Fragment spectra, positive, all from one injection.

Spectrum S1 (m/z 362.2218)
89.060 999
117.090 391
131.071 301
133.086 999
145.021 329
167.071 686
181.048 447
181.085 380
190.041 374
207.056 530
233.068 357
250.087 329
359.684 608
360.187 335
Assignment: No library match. No confident formula. Small ions: 131.071 C6H11O3+, 89.060 C4H9O2+. Retention time: 184 s.

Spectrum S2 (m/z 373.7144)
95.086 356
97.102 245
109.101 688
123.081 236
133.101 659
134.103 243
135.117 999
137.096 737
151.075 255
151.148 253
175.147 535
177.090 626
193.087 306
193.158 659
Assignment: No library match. No confident formula. Small ions: 151.148 C11H19+, 137.096 C9H13O+, 135.117 C10H15+, 123.081 C8H11O+, 109.101 C8H13+, 97.102 C7H13+, 95.086 C7H11+. Retention time: 185 s.

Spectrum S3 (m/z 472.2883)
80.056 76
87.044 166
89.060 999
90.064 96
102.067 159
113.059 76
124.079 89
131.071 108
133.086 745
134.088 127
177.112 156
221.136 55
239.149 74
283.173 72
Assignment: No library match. No confident formula. Small ions: 131.071 C6H11O3+, 89.060 C4H9O2+, 87.044 C4H7O2+. Retention time: 204 s.

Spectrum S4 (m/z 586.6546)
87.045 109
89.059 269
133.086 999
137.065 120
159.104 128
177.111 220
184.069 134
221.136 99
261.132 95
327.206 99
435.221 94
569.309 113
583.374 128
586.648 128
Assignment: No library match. No confident formula. Small ions: 89.059 C4H9O2+. Retention time: 234 s.

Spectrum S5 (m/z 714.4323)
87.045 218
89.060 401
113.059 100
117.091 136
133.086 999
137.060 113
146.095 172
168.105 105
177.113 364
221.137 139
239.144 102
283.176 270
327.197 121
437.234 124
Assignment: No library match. No confident formula. Small ions: 89.060 C4H9O2+, 87.045 C4H7O2+. Retention time: 256 s.

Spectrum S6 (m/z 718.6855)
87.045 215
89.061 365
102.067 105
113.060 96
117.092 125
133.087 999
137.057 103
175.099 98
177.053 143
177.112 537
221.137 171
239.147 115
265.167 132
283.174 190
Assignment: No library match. No confident formula. Small ions: 117.092 C6H13O2+, 113.060 C6H9O2+, 87.045 C4H7O2+. Retention time: 256 s.

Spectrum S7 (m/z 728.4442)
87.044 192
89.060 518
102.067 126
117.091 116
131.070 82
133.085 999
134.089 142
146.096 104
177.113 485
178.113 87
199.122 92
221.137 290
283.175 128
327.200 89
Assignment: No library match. No confident formula. Small ions: 146.096 C10H12N+, 89.060 C4H9O2+, 87.044 C4H7O2+. Retention time: 257 s.

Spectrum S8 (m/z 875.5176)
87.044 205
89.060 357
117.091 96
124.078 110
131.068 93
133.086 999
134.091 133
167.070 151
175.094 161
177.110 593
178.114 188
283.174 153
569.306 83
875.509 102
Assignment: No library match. No confident formula. Small ions: 89.060 C4H9O2+, 87.044 C4H7O2+. Retention time: 264 s.

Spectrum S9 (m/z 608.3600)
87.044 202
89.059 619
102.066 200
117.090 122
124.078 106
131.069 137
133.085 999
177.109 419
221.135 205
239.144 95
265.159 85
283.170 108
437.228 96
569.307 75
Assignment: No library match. No confident formula. Small ions: 89.059 C4H9O2+, 87.044 C4H7O2+. Retention time: 266 s.

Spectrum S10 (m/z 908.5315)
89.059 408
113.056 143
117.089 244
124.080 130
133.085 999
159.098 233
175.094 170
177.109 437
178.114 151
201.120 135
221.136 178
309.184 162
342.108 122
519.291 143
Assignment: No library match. No confident formula. Small ions: 89.059 C4H9O2+. Retention time: 266 s.

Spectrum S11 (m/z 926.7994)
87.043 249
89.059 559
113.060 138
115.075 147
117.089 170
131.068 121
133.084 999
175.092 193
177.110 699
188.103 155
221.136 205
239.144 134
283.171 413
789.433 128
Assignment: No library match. No confident formula. Small ions: 113.060 C6H9O2+, 89.059 C4H9O2+, 87.043 C4H7O2+. Retention time: 266 s.

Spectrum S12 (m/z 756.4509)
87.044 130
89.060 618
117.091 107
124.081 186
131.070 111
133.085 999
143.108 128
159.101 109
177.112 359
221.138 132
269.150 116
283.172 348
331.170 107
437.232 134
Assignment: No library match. No confident formula. Small ions: 143.108 C8H15O2+, 89.060 C4H9O2+, 87.044 C4H7O2+. Retention time: 268 s.

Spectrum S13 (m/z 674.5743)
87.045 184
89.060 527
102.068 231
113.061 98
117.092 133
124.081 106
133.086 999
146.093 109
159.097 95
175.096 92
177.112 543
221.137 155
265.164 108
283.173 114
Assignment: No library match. No confident formula. Small ions: 89.060 C4H9O2+, 87.045 C4H7O2+. Retention time: 269 s.

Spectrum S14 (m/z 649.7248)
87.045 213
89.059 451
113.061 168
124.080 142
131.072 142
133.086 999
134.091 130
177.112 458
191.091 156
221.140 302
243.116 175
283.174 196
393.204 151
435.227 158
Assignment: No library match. No confident formula. Small ions: 89.059 C4H9O2+, 87.045 C4H7O2+. Retention time: 269 s.

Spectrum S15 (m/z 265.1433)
107.050 70 C7H7O+
121.029 181 C7H5O2+
135.043 79
147.043 83 C9H7O2+
149.025 98
151.039 125 C8H7O3+
159.043 128
163.038 110
167.034 306 C8H7O4+ (C7H14 lost)
177.057 110
209.083 73
247.132 319 C15H19O3+ (H2O lost)
248.138 92
265.143 999 C15H21O4+ (precursor)
Assignment: Tentatively 2-hydroxy-5-octanoylbenzoic acid, CCCCCCCC(=O)c1ccc(O)c(C(=O)O)c1 or a related isomer (C15H20O4, [M+H]+). Class: Organooxygen compounds. Retention time: 338 s.
Chance of each structure for C15H20O4 [M+H]+: 2-hydroxy-5-octanoylbenzoic acid, CCCCCCCC(=O)c1ccc(O)c(C(=O)O)c1, p=0.31 | 2-hydroxy-3-octanoylbenzoic acid, CCCCCCCC(=O)c1cccc(C(=O)O)c1O, p=0.07 | CCCCCCCC(=O)c1cc(C(=O)O)ccc1O (in silico), p=0.04 | none of these, p=0.58

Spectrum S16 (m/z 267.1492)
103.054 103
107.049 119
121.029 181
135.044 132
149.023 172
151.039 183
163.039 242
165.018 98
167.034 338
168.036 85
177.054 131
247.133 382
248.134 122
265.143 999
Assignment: Likely calcium adduct ion: CaC13H25NO2+. Retention time: 341 s.

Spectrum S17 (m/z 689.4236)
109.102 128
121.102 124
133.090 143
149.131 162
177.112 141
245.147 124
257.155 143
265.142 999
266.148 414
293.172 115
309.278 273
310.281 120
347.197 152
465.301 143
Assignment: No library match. No confident formula. Small ions: 121.102 C9H13+, 109.102 C8H13+. Retention time: 357 s.

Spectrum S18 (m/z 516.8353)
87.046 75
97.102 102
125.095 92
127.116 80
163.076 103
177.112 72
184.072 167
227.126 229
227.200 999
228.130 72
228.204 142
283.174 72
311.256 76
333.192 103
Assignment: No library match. No confident formula. Small ions: 97.102 C7H13+. Retention time: 370 s.

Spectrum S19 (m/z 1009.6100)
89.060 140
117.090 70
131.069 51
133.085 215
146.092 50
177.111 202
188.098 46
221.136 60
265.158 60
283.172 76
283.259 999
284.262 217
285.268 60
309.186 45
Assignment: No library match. No confident formula. Small ions: 146.092 C5H12N3O2+, 89.060 C4H9O2+. Retention time: 399 s.

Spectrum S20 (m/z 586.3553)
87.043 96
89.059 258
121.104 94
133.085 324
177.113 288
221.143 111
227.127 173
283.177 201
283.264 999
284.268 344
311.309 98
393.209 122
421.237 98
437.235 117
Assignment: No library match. No confident formula. Small ions: 89.059 C4H9O2+, 87.043 C4H7O2+. Retention time: 405 s.

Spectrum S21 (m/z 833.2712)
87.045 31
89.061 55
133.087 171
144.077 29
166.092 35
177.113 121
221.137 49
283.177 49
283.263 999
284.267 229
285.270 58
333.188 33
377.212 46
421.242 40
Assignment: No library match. No confident formula. Small ions: 89.061 C4H9O2+. Retention time: 406 s.

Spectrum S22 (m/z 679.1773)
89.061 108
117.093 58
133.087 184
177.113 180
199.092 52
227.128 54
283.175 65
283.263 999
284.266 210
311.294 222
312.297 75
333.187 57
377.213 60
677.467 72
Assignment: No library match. No confident formula. Small ions: 89.061 C4H9O2+. Retention time: 412 s.

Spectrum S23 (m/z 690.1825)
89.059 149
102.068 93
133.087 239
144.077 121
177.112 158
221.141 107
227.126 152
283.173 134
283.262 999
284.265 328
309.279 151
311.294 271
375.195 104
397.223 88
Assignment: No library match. No confident formula. Small ions: 89.059 C4H9O2+. Retention time: 412 s.

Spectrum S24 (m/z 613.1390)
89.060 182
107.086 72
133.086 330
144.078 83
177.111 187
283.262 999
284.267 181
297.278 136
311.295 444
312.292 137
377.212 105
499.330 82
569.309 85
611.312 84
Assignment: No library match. No confident formula. Small ions: 107.086 C8H11+, 89.060 C4H9O2+. Retention time: 415 s.

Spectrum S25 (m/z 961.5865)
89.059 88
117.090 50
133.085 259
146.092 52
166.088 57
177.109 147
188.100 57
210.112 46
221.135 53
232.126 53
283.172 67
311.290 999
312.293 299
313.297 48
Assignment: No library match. No confident formula. Small ions: 146.092 C5H12N3O2+, 89.059 C4H9O2+. Retention time: 426 s.

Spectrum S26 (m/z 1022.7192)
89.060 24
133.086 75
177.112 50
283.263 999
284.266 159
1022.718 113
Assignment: Ion C50H104NO19+, likely [M+NH4]+ of C50H100O19; structure open. Retention time: 439 s.
Chance of each structure for C50H100O19 [M+NH4]+: CCCCCCCCCCCCCCCC(=O)OCCOCCOCCOCCOCCOCCOCCOCCOCCOCCOCCOCCOCCOCCOCCOCCOCCO (in silico), p=0.18 | none of these, p=0.82

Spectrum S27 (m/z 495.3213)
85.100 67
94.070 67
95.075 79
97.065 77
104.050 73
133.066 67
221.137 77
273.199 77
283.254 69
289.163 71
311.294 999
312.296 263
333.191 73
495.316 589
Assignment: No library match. No confident formula. Small ions: 104.050 C7H6N+, 97.065 C6H9O+, 85.100 C6H13+. Retention time: 475 s.

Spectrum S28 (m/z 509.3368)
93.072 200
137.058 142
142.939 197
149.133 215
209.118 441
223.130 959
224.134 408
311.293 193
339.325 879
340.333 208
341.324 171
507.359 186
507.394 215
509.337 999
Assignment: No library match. No confident formula. Small ions: 149.133 C11H17+. Retention time: 505 s.

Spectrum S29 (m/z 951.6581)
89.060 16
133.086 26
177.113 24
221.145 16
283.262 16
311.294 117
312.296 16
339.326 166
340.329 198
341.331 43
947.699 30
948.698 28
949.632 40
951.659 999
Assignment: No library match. No confident formula. Small ions: 89.060 C4H9O2+. Retention time: 506 s.

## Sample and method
Organism: Homo sapiens
MS platform: maXis
Preparation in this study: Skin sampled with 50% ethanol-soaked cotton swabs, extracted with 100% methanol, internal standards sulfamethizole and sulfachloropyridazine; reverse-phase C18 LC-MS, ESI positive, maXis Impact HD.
Material: face skin swab
Clinical group: transplant recipients, chronic illness
Treatment: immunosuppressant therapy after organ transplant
Time: lab visit
Side: Right
Method: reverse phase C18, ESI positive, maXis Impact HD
Extract: methanol 100%
Dataset: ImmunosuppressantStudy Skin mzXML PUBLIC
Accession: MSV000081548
